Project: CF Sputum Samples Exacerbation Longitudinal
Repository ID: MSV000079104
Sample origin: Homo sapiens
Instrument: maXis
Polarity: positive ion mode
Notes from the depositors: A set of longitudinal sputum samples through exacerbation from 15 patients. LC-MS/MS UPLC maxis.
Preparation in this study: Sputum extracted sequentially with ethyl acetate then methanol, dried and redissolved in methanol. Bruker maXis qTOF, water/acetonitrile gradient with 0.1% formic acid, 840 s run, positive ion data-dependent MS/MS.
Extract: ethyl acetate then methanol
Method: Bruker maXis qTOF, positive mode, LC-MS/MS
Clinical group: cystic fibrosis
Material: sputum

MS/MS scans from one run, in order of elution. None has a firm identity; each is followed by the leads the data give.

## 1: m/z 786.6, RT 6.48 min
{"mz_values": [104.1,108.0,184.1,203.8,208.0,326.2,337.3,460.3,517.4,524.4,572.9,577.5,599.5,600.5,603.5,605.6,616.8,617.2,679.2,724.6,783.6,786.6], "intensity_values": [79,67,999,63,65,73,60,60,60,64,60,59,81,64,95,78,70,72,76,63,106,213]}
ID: Best ion formula, uncertain: C44H85NO8P+. Likely class: Glycerophospholipids.

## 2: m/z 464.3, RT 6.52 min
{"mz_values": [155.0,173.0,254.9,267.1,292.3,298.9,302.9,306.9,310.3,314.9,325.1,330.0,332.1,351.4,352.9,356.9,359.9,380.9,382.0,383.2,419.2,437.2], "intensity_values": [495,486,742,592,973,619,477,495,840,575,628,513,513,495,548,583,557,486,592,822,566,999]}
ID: Best ion formula, uncertain: C23H47NO6P+. A better scan would help confirm this.

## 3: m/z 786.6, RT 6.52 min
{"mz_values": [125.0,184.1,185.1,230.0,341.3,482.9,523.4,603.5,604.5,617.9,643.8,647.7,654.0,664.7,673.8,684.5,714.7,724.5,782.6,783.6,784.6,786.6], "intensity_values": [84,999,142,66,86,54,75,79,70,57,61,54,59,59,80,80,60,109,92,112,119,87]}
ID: Best ion formula, uncertain: C44H85NO8P+. A better scan would help confirm this.

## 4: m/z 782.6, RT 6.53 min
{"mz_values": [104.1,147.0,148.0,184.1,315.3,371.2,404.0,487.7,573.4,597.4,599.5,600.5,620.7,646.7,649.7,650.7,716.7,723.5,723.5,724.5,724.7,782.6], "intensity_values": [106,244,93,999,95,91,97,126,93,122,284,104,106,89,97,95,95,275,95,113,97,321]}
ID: Tentatively the lipid PC 36:4 (C44H80NO8P, [M+H]+). A better scan would help confirm this.

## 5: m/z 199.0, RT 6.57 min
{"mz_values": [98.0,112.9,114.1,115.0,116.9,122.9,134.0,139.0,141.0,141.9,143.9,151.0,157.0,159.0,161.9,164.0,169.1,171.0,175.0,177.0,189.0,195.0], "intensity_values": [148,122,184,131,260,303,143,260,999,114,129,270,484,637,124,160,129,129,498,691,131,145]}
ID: Reads as inorganic or metal-containing ion.

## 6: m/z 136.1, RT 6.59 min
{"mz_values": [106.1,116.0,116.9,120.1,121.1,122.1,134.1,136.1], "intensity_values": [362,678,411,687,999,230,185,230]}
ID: The ion is C9H14N+.

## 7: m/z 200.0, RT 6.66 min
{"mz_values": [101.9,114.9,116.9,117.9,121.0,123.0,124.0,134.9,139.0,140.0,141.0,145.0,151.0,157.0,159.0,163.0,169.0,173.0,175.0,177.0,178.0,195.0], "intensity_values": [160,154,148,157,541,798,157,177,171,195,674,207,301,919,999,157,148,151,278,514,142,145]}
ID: Reads as inorganic or metal-containing ion.

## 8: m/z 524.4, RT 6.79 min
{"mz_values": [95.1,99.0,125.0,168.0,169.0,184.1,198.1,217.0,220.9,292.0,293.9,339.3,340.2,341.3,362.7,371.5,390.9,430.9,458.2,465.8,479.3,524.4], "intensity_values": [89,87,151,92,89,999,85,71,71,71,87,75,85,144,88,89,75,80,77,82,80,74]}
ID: Best ion formula, uncertain: C26H55NO7P+. A better scan would help confirm this.

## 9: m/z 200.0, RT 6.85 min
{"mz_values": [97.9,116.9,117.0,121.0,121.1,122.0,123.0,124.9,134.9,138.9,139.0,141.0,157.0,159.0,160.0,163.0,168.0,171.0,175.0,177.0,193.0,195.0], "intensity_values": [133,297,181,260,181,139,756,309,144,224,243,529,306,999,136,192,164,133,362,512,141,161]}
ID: Reads as inorganic or metal-containing ion.

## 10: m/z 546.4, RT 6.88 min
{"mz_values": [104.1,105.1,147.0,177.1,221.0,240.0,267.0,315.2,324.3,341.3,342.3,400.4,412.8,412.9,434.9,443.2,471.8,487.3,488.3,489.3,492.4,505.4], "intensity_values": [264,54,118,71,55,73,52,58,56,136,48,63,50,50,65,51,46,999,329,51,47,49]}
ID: Tentatively the lipid LPC 18:0 (C26H54NO7P, [M+Na]+).

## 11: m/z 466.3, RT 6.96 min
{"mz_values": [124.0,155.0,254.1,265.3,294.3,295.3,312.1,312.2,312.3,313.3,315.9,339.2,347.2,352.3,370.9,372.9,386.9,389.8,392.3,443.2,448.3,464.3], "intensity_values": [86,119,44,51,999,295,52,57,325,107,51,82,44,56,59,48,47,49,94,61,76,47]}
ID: Tentatively the lipid LPE O-18:1 (C23H48NO6P, [M+H]+).

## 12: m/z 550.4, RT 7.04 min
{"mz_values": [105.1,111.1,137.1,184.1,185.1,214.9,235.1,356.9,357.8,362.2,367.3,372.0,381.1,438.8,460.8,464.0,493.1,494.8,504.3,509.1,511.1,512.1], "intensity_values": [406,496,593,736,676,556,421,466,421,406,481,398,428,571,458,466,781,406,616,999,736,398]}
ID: Best ion formula, uncertain: C28H57NO7P+. A better scan would help confirm this.

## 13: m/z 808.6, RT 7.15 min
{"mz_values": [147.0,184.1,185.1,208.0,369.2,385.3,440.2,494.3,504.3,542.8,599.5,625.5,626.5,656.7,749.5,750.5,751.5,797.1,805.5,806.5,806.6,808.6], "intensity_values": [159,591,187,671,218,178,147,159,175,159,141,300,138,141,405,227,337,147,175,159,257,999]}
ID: Best ion formula, uncertain: C44H84NNaO8P+. Another ion of the same compound would help confirm this.

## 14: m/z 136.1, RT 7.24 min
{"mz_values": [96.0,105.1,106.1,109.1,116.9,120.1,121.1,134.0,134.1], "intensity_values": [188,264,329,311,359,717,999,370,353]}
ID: The ion is C9H14N+.

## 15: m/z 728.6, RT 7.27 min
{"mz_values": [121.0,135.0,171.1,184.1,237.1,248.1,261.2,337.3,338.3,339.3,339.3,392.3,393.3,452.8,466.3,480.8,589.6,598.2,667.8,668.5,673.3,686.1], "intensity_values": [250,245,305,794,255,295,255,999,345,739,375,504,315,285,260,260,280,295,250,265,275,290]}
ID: Best ion formula, uncertain: C41H79NO7P+.

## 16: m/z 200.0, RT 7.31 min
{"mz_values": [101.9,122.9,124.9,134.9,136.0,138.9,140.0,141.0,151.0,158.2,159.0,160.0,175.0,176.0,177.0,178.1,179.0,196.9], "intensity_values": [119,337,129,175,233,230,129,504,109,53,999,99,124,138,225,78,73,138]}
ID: Reads as inorganic or metal-containing ion.

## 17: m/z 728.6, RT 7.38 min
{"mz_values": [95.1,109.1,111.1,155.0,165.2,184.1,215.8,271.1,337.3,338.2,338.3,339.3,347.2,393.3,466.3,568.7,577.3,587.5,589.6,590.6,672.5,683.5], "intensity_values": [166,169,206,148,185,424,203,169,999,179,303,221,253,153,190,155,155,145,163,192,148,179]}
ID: Best ion formula, uncertain: C41H79NO7P+. A better scan would help confirm this.

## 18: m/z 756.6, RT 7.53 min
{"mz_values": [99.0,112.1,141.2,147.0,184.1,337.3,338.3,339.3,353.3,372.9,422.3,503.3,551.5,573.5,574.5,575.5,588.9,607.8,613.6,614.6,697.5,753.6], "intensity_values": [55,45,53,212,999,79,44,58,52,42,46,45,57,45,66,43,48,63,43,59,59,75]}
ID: Tentatively the lipid PC 34:3 (C42H78NO8P, [M+H]+). A better scan would help confirm this.

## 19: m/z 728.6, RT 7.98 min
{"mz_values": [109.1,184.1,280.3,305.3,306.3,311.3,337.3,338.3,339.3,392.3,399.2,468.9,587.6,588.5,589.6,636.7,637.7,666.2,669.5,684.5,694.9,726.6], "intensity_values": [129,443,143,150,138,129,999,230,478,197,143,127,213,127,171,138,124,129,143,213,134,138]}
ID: Best ion formula, uncertain: C41H79NO7P+. A better scan would help confirm this.

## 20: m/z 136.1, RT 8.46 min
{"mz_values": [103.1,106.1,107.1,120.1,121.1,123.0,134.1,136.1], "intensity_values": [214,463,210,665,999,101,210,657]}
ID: Best ion formula, uncertain: C9H14N+. A better scan would help confirm this.

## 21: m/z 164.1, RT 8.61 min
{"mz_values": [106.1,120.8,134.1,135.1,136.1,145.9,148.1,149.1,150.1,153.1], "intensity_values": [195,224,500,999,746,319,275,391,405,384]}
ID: Best ion formula, uncertain: C11H18N+. A better scan would help confirm this.

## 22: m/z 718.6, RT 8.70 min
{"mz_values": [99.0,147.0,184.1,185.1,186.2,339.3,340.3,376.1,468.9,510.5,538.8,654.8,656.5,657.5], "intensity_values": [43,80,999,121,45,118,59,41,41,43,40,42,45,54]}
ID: Probably PC O-32:1, C40H80NO7P, as [M+H]+.
